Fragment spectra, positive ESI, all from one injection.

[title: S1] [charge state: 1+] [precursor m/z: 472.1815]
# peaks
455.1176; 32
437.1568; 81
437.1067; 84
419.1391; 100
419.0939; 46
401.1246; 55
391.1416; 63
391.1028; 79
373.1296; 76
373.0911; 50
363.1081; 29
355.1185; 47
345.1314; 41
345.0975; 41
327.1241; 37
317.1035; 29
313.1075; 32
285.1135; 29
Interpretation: Likely formula C21H26O11 ([M+NH4]+, ion C21H30NO11+). Retention 3.1 min.

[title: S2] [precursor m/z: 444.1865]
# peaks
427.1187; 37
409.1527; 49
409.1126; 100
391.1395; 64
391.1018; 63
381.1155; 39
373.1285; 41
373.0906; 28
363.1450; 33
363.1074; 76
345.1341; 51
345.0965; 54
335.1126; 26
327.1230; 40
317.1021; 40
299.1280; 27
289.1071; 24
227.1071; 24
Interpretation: Likely formula C20H26O10 ([M+NH4]+, ion C20H30NO10+). (p = 0.95). Retention 3.2 min.
Fragment ions: 227.1071: C15H15O2+; 299.1280: C18H19O4+; 317.1021: C17H17O6+; 327.1230: C19H19O5+; 335.1126: C17H19O7+; 345.0965: C18H17O7+ loss of C2H13NO3; 345.1341: C19H21O6+ loss of CH9NO4; 363.1074: C18H19O8+ loss of C2H11NO2; 363.1450: C19H23O7+ loss of CH7NO3; 373.1285: C20H21O7+ loss of H9NO3; 391.1395: C20H23O8+ loss of 2 H2O + NH3

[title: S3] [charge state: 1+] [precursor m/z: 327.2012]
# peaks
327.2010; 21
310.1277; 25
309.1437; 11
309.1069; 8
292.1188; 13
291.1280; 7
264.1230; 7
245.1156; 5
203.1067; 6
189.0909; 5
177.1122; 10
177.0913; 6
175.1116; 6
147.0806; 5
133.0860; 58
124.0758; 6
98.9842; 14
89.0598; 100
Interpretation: Tentatively heptaethylene glycol, OCCOCCOCCOCCOCCOCCOCCO or a related isomer (C14H30O8, [M+H]+). (p = 0.67). Retention 3.2 min.
Fragment ions: 89.0598: C4H9O2+; 133.0860: C6H13O3+; 147.0806: C10H11O+; 175.1116: C12H15O+; 177.0913: C11H13O2+; 177.1122: C8H17O4+; 327.2010: C14H31O8+ (precursor)
Chance of each structure for C14H30O8 [M+H]+: heptaethylene glycol, OCCOCCOCCOCCOCCOCCOCCO: 13%; other: 87%

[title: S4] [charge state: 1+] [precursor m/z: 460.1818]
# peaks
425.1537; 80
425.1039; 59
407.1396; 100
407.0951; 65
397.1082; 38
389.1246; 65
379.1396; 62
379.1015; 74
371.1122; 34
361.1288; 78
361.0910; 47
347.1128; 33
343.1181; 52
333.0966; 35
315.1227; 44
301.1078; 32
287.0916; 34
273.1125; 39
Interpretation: Likely formula C20H26O11 ([M+NH4]+, ion C20H30NO11+). (p = 0.97). Retention 3.2 min.
Fragment ions: 301.1078: C17H17O5+; 315.1227: C18H19O5+; 333.0966: C17H17O7+; 343.1181: C19H19O6+; 347.1128: C18H19O7+; 361.0910: C18H17O8+ loss of C2H13NO3; 361.1288: C19H21O7+ loss of CH9NO4; 371.1122: C20H19O7+ loss of H11NO4; 379.1015: C18H19O9+ loss of C2H11NO2; 379.1396: C19H23O8+ loss of CH7NO3

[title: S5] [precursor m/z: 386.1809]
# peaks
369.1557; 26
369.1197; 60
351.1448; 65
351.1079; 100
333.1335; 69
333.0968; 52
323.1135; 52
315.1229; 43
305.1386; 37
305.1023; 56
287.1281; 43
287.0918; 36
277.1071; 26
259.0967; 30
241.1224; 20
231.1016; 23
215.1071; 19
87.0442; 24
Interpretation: Likely formula C18H24O8 ([M+NH4]+, ion C18H28NO8+). (p = 0.99). Retention 3.2 min.
Fragment ions: 87.0442: C4H7O2+; 241.1224: C16H17O2+; 259.0967: C15H15O4+; 277.1071: C15H17O5+; 287.0918: C16H15O5+ loss of C2H13NO3; 287.1281: C17H19O4+ loss of CH9NO4; 305.1023: C16H17O6+ loss of C2H11NO2; 305.1386: C17H21O5+ loss of CH7NO3; 315.1229: C18H19O5+ loss of H9NO3; 323.1135: C16H19O7+ loss of C2H9NO; 333.1335: C18H21O6+ loss of 2 H2O + NH3; 351.1448: C18H23O7+ loss of H2O + NH3; 369.1557: C18H25O8+ loss of NH3

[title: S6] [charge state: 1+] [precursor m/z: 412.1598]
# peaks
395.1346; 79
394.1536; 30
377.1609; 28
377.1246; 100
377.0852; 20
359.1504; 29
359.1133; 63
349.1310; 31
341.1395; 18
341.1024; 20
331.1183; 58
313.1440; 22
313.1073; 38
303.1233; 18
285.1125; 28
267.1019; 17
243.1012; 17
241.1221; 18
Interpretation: Likely formula C19H22O9 ([M+NH4]+, ion C19H26NO9+). (p = 0.94). Retention 3.3 min.
Fragment ions: 241.1221: C16H17O2+; 243.1012: C15H15O3+; 267.1019: C17H15O3+; 285.1125: C17H17O4+; 303.1233: C17H19O5+; 313.1073: C18H17O5+ loss of CH9NO4; 331.1183: C18H19O6+ loss of CH7NO3; 341.1024: C19H17O6+ loss of H9NO3; 359.1133: C19H19O7+ loss of 2 H2O + NH3; 395.1346: C19H23O9+ loss of NH3

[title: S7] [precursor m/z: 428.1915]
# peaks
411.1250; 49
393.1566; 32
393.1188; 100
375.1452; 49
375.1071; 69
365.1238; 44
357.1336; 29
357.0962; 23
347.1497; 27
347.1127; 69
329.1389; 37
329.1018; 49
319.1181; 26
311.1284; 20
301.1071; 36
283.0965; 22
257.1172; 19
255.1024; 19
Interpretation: Likely formula C20H26O9 ([M+NH4]+, ion C20H30NO9+). (p = 0.97). Retention 3.4 min.
Fragment ions: 283.0965: C17H15O4+; 301.1071: C17H17O5+; 311.1284: C19H19O4+; 319.1181: C17H19O6+; 329.1018: C18H17O6+ loss of C2H13NO3; 329.1389: C19H21O5+ loss of CH9NO4; 347.1127: C18H19O7+ loss of C2H11NO2; 347.1497: C19H23O6+ loss of CH7NO3; 357.1336: C20H21O6+ loss of H9NO3; 365.1238: C18H21O8+ loss of C2H9NO; 375.1452: C20H23O7+ loss of 2 H2O + NH3

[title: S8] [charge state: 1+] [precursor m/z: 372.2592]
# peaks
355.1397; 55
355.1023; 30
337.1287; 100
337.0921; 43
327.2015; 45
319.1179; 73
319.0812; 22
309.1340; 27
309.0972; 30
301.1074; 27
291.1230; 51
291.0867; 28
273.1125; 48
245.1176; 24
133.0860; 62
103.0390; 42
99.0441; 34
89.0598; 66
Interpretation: Likely formula C16H34O8 ([M+NH4]+, ion C16H38NO8+). Much of the strong signal is not assigned to this ion. Retention 3.4 min.

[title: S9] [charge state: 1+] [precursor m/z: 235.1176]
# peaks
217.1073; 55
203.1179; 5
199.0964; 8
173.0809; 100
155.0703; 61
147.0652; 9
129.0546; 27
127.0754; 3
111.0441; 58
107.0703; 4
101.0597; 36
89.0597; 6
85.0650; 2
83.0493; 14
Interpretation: [M+H]+ of C10H18O6; best candidate, uncertain: 6-[2-(2-hydroxyethoxy)ethoxy]-6-oxohexanoic acid, O=C(O)CCCCC(=O)OCCOCCO. (p = 0.53). Retention 3.4 min.
Fragment ions: 83.0493: C5H7O+; 89.0597: C4H9O2+; 101.0597: C5H9O2+; 107.0703: C4H11O3+; 111.0441: C6H7O2+; 129.0546: C6H9O3+; 147.0652: C6H11O4+ loss of C4H8O2; 155.0703: C8H11O3+ loss of C2H8O3; 173.0809: C8H13O4+ loss of C2H6O2; 199.0964: C10H15O4+ loss of 2 H2O; 217.1073: C10H17O5+ loss of H2O
Chance of each structure for C10H18O6 [M+H]+: 6-[2-(2-hydroxyethoxy)ethoxy]-6-oxohexanoic acid, O=C(O)CCCCC(=O)OCCOCCO: 53%; bis(2-hydroxyethyl) hexanedioate, O=C(CCCCC(=O)OCCO)OCCO: 18%; other: 29%

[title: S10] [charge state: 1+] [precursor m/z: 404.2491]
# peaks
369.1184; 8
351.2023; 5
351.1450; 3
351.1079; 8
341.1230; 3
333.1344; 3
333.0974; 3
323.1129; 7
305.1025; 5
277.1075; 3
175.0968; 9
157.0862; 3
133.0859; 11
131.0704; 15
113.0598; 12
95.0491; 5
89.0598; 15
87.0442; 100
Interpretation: Ion formula probably C16H38NO10+. This ion alone may not settle the call. (p = 0.73). Retention 3.4 min.
Fragment ions: 87.0442: C4H7O2+; 89.0598: C4H9O2+; 95.0491: C6H7O+; 113.0598: C6H9O2+; 131.0704: C6H11O3+; 133.0859: C6H13O3+; 175.0968: C8H15O4+; 351.2023: C16H31O8+ loss of 2 H2O + NH3

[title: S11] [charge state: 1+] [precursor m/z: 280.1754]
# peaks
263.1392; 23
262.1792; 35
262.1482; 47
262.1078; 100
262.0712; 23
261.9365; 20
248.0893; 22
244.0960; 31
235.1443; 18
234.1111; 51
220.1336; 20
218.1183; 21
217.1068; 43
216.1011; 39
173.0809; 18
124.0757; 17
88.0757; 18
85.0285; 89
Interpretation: Ion formula C12H26NO6+; adduct and structure open. This scan alone may not settle the call. Retention 3.5 min.

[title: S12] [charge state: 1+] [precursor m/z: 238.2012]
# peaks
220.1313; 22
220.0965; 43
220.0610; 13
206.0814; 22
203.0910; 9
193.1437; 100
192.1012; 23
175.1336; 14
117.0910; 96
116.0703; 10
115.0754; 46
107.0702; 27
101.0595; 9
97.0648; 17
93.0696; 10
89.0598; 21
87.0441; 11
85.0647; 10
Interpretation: Likely formula C11H24O4 ([M+NH4]+, ion C11H28NO4+). (p = 0.78). Retention 3.5 min.
Fragment ions: 85.0647: C5H9O+; 87.0441: C4H7O2+; 89.0598: C4H9O2+; 93.0696: C7H9+; 97.0648: C6H9O+; 101.0595: C5H9O2+; 107.0702: C4H11O3+; 115.0754: C6H11O2+; 117.0910: C6H13O2+; 175.1336: C9H19O3+ loss of C2H9NO; 193.1437: C9H21O4+ loss of C2H7N

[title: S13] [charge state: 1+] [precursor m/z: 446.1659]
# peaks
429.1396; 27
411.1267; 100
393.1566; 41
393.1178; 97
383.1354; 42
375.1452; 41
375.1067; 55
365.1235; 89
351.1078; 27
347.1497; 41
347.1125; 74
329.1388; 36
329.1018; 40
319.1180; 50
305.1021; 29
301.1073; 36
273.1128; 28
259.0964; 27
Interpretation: Likely formula C19H24O11 ([M+NH4]+, ion C19H28NO11+). (p = 0.91). Retention 3.5 min.
Fragment ions: 273.1128: C16H17O4+; 301.1073: C17H17O5+; 305.1021: C16H17O6+; 319.1180: C17H19O6+; 329.1018: C18H17O6+; 347.1125: C18H19O7+ loss of CH9NO4; 351.1078: C17H19O8+ loss of C2H9NO3; 365.1235: C18H21O8+ loss of CH7NO3; 375.1067: C19H19O8+ loss of H9NO3; 393.1178: C19H21O9+ loss of 2 H2O + NH3; 429.1396: C19H25O11+ loss of NH3

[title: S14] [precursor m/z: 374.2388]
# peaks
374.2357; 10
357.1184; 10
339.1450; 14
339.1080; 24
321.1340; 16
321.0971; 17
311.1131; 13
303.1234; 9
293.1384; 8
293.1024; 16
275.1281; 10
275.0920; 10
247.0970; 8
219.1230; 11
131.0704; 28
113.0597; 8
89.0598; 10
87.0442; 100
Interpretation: Likely formula C15H32O9 ([M+NH4]+, ion C15H36NO9+). Class: Organooxygen compounds. This scan alone may not settle the call. (p = 0.87). Retention 3.5 min.
Fragment ions: 87.0442: C4H7O2+; 89.0598: C4H9O2+; 113.0597: C6H9O2+; 131.0704: C6H11O3+; 374.2357: C15H36NO9+ (precursor)
Chance of each structure for C15H32O9 [M+NH4]+: OCCOCCOCCOCCOCCOCCOCC(O)CO: 13%; other: 87%

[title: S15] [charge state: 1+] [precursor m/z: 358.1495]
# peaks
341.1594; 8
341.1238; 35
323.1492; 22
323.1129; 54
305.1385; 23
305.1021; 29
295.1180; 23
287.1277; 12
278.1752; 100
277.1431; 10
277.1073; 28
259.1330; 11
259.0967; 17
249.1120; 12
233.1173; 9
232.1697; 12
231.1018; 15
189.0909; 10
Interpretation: Ion formula C16H24NO8+; adduct and structure open. (p = 0.99). Retention 3.6 min.
Fragment ions: 189.0909: C12H13O2+; 231.1018: C14H15O3+; 233.1173: C14H17O3+; 249.1120: C14H17O4+; 259.0967: C15H15O4+ loss of CH9NO4; 277.1073: C15H17O5+ loss of CH7NO3; 295.1180: C15H19O6+ loss of CH5NO2; 305.1021: C16H17O6+ loss of 2 H2O + NH3; 323.1129: C16H19O7+ loss of H2O + NH3; 341.1238: C16H21O8+ loss of NH3

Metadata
Source given for the study: environmental samples
Acquired on: Q Exactive
Study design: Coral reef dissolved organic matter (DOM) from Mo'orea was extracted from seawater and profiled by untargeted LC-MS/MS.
Method: Q Exactive LC-MS/MS, PPL extract
Setting: coral reef, Mo'orea
Material: seawater DOM (PPL extract)
Data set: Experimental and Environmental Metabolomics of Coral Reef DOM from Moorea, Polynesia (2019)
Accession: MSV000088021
